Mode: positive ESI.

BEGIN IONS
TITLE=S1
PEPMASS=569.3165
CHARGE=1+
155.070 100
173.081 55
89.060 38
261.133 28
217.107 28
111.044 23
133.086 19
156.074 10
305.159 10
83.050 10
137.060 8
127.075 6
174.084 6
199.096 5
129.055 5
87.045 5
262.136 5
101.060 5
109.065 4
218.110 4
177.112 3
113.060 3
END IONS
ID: Ion C26H49O13+, likely [M+H]+ of C26H48O13; structure open. Elutes at 215 s.
Peak assignments: m/z 305.159 C14H25O7+; m/z 261.133 C12H21O6+; m/z 217.107 C10H17O5+; m/z 199.096 C10H15O4+; m/z 173.081 C8H13O4+; m/z 137.060 C8H9O2+; m/z 129.055 C6H9O3+; m/z 127.075 C7H11O2+; m/z 111.044 C6H7O2+; m/z 109.065 C7H9O+; m/z 101.060 C5H9O2+; m/z 89.060 C4H9O2+; m/z 87.045 C4H7O2+; m/z 83.050 C5H7O+

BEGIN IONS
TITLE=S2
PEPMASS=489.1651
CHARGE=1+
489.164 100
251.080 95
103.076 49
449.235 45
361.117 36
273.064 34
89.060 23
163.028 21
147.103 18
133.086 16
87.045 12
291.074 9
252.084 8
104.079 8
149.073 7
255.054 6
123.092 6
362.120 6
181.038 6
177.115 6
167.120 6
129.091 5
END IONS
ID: Small ions: 89.060 C4H9O2+, 87.045 C4H7O2+. Often a marker: 89.060 (polyethylene glycol unit); isomers are possible. Elutes at 203 s.

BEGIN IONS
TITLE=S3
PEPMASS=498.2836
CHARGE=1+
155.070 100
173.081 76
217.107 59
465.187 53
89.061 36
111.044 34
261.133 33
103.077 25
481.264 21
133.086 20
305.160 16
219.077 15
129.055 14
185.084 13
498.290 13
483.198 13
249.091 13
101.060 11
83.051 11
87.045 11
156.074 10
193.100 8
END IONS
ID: Small ions: 103.077 C5H11O2+, 89.061 C4H9O2+, 87.045 C4H7O2+, 83.051 C5H7O+. Often a marker: 89.061 (polyethylene glycol unit); isomers are possible. Elutes at 213 s.

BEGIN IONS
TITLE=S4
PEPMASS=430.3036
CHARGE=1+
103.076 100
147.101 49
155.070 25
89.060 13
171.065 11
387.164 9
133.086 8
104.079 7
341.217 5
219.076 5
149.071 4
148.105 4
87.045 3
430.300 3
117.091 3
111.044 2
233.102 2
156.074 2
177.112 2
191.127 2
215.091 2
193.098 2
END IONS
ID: Ion formula probably C19H44NO9+. Elutes at 204 s.
Peak assignments: m/z 430.300 C19H44NO9+ precursor; m/z 341.217 C15H33O8+ (loss of C4H11NO); m/z 171.065 C8H11O4+; m/z 147.101 C7H15O3+; m/z 103.076 C5H11O2+; m/z 89.060 C4H9O2+

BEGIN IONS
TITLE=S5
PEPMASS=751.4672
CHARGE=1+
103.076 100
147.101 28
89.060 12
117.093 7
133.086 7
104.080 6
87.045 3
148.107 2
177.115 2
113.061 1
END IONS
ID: Ion formula probably C34H71O17+. Elutes at 205 s.
Peak assignments: m/z 147.101 C7H15O3+; m/z 117.093 C6H13O2+; m/z 103.076 C5H11O2+; m/z 89.060 C4H9O2+
Structure candidates for C34H70O17 [M+H]+, most likely first: COCCOCCOCCOCCOCCOCCOCCOCCOCCOCCOCCOCCOCCOCCOCCOCCOC, p=0.46; not listed, p=0.54

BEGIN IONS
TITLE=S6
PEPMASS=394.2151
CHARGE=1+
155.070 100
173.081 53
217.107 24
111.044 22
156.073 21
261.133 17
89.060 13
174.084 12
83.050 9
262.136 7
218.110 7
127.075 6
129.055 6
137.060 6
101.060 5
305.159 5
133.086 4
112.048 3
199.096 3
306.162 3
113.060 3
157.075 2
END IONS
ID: Ion C18H33O9+, likely [M+H]+ of C18H32O9; structure open. The selected precursor is its M+1 isotope peak. Elutes at 195 s.

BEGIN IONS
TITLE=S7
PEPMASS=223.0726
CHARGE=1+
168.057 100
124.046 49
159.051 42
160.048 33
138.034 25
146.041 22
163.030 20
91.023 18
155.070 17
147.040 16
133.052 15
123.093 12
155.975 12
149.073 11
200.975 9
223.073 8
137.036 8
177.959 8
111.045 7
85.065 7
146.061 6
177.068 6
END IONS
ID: Neutral losses: C2H2O3 to 149.073. Small ions: 123.093 C7H11N2+. Elutes at 197 s.

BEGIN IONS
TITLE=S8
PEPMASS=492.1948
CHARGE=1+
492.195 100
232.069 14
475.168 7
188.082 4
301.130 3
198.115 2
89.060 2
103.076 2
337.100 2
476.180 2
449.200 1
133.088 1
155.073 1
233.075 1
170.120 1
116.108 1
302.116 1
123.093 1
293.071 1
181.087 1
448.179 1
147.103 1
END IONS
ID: Formula candidates: C21H31N3NaO9+ 0.43; C18H30N5O11+ 0.30. Neutral losses: NH3 to 475.168. Small ions: 123.093 C7H11N2+, 116.108 C6H14NO+, 89.060 C4H9O2+. Often a marker: 89.060 (polyethylene glycol unit); isomers are possible. Elutes at 193 s.

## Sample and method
Source: Homo sapiens
Mass spectrometer: Q Exactive
Study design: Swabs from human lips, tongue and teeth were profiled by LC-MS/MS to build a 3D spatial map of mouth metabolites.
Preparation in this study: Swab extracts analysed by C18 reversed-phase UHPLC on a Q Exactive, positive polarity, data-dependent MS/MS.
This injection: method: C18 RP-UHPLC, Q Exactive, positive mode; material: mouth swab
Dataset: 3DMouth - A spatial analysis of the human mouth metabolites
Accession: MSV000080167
